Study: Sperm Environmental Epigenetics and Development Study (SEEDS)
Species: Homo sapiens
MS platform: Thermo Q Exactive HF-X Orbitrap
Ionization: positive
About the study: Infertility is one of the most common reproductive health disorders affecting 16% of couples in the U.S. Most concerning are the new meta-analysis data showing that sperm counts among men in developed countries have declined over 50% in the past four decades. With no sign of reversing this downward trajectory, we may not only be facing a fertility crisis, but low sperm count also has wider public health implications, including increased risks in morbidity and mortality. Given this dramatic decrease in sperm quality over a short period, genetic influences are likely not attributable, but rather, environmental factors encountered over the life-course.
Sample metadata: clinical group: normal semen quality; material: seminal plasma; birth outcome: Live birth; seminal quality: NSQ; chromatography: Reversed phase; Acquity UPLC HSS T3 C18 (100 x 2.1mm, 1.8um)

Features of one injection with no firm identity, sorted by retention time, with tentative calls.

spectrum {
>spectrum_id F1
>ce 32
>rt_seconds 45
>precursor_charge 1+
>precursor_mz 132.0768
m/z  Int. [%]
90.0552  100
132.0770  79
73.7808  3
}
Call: Ion C4H10N3O2+, likely [M+H]+ of C4H9N3O2; structure open. Likely class: Carboxylic acids and derivatives. A better scan would help confirm this.
Peak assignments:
- 90.0552: C3H8NO2+ (CH2N2 lost)
- 132.0770: C4H10N3O2+ precursor
Ranked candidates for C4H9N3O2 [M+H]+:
- Creatine, CN(CC(=O)O)C(=N)N, p=32%
- 2-carbamimidamidopropanoic acid, CC(NC(=N)N)C(=O)O, p=3%
- something else, p=65%

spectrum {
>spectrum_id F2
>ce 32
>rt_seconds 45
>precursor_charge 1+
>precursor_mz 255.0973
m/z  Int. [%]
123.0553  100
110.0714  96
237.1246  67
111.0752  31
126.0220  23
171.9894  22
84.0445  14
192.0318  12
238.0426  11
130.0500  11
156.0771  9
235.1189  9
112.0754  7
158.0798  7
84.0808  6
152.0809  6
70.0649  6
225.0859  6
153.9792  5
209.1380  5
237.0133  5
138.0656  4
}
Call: Likely Nicotinamide riboside, NC(=O)c1ccc[n+](C2OC(CO)C(O)C2O)c1 or a close isomer (C11H15N2O5, [M]+).

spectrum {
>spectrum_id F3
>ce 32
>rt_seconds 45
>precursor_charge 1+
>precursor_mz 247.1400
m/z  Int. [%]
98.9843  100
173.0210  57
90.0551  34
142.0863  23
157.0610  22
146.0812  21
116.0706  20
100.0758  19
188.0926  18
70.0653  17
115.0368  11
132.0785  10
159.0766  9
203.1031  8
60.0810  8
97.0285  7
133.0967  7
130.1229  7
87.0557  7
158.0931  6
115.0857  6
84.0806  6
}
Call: Ion C9H19N4O4+, likely [M+H]+ of C9H18N4O4; structure open. Likely class: Carboxylic acids and derivatives. A better scan would help confirm this. The spectrum may be mixed.
Peak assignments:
- 60.0810: C3H10N+ (C6H9N3O4 lost)
- 70.0653: C4H8N+ (C5H11N3O4 lost)
- 84.0806: C5H10N+ (C4H9N3O4 lost)
- 87.0557: C3H7N2O+ (C6H12N2O3 lost)
- 90.0551: C3H8NO2+ (C6H11N3O2 lost)
- 97.0285: C5H5O2+ (C4H14N4O2 lost)
- 100.0758: C5H10NO+ (C4H9N3O3 lost)
- 115.0857: C5H11N2O+ (C4H8N2O3 lost)
- 116.0706: C5H10NO2+ (C4H9N3O2 lost)
- 130.1229: C7H16NO+ (C2H3N3O3 lost)
- 133.0967: C5H13N2O2+ (C4H6N2O2 lost)
- 142.0863: C7H12NO2+ (C2H7N3O2 lost)
- 146.0812: C6H12NO3+ (C3H7N3O lost)
- 157.0610: C6H9N2O3+ (C3H10N2O lost)
- 158.0931: C6H12N3O2+ (C3H7NO2 lost)
- 159.0766: C6H11N2O3+ (C3H8N2O lost)
- 188.0926: C8H14NO4+ (CH5N3 lost)
- 203.1031: C8H15N2O4+ (CH4N2 lost)
Ranked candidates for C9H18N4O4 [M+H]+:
- N-omega-carboxyethyl-arginine, CC(NC(N)=NCCCC(N)C(=O)O)C(=O)O, p=30%
- CC(O)C(=O)NC(=N)NCCCC(N)C(=O)O (in silico), p=4%
- something else, p=66%

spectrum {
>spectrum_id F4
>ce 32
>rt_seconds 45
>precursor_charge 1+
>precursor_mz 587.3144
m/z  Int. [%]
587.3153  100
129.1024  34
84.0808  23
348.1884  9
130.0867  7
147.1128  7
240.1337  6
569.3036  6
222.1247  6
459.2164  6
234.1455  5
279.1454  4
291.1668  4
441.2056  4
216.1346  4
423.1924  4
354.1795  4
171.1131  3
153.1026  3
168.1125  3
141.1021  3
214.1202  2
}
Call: Ion C24H43N8O9+, likely [M+H]+ of C24H42N8O9; structure open.
Peak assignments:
- 84.0808: C5H10N+
- 129.1024: C6H13N2O+
- 130.0867: C6H12NO2+
- 141.1021: C7H13N2O+
- 147.1128: C6H15N2O2+
- 153.1026: C8H13N2O+
- 168.1125: C8H14N3O+
- 171.1131: C8H15N2O2+
- 216.1346: C9H18N3O3+
- 222.1247: C11H16N3O2+
- 240.1337: C11H18N3O3+
- 279.1454: C13H19N4O3+
- 348.1884: C13H26N5O6+
- 354.1795: C17H26N2O6+•
- 441.2056: C13H29N8O9+ (C11H14 lost)
- 569.3036: C24H41N8O8+ (H2O lost)
- 587.3153: C24H43N8O9+ precursor
Ranked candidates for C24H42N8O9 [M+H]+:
- NCCCCC(NC(=O)C(CO)NC(=O)CNC(=O)CNC(=O)C(CCCCN)NC(=O)C1CCC(=O)N1)C(=O)O (in silico), p=12%
- something else, p=88%

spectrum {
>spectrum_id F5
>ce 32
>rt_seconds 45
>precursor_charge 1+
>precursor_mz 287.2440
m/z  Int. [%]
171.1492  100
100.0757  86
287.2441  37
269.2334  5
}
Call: [M+H]+ of C14H30N4O2, probably N1,N12-Diacetylspermine, CC(=O)NCCCNCCCCNCCCNC(C)=O.
Peak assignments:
- 100.0757: C5H10NO+ (C9H21N3O lost)
- 171.1492: C9H19N2O+ (C5H12N2O lost)
- 269.2334: C14H29N4O+ (H2O lost)
- 287.2441: C14H31N4O2+ precursor
Ranked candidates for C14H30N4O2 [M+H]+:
- N1,N12-Diacetylspermine, CC(=O)NCCCNCCCCNCCCNC(C)=O, p=73%
- something else, p=27%

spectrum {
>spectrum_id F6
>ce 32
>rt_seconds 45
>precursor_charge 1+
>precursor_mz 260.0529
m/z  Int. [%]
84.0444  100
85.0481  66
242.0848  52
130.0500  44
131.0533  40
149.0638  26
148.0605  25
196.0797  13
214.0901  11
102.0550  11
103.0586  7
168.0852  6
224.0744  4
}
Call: Composition C6H15NO8P+; not identified further. A better scan would help confirm this.

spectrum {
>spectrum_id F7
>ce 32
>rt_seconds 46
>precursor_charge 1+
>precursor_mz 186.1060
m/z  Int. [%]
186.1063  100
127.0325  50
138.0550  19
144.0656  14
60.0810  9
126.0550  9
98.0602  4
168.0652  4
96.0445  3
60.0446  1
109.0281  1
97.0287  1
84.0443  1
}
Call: Tentative composition C8H16N3S+. May be an in-source fragment. The spectrum may be mixed.
Peak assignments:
- 60.0810: C3H10N+ (C5H6N2S lost)
- 127.0325: C5H7N2S+ (C3H9N lost)
- 186.1063: C8H16N3S+ precursor

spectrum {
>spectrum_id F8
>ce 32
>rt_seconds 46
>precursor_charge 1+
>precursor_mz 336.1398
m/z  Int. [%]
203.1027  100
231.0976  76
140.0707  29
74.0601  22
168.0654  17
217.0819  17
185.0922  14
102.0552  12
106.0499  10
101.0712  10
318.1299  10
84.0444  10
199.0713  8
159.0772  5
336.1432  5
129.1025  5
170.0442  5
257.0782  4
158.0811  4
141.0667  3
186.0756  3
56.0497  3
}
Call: [M+H]+ of C12H21N3O8; a weak lead is Thr-Glu-Ser, CC(O)C(N)C(=O)NC(CCC(=O)O)C(=O)NC(CO)C(=O)O or something close to it.
Peak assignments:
- 74.0601: C3H8NO+
- 84.0444: C4H6NO+
- 101.0712: C4H9N2O+
- 102.0552: C4H8NO2+
- 106.0499: C3H8NO3+
- 129.1025: C6H13N2O+
- 140.0707: C7H10NO2+ (C5H12N2O6 lost)
- 158.0811: C7H12NO3+ (C5H10N2O5 lost)
- 159.0772: C6H11N2O3+ (C6H11NO5 lost)
- 168.0654: C8H10NO3+ (C4H12N2O5 lost)
- 170.0442: C7H8NO4+ (C5H14N2O4 lost)
- 185.0922: C8H13N2O3+ (C4H9NO5 lost)
- 199.0713: C8H11N2O4+ (C4H11NO4 lost)
- 203.1027: C8H15N2O4+ (C4H7NO4 lost)
- 217.0819: C8H13N2O5+ (C4H9NO3 lost)
- 231.0976: C9H15N2O5+ (C3H7NO3 lost)
- 318.1299: C12H20N3O7+ (H2O lost)
- 336.1432: C12H22N3O8+ precursor
Ranked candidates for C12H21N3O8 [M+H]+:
- Thr-Glu-Ser, CC(O)C(N)C(=O)NC(CCC(=O)O)C(=O)NC(CO)C(=O)O, p=38%
- something else, p=62%
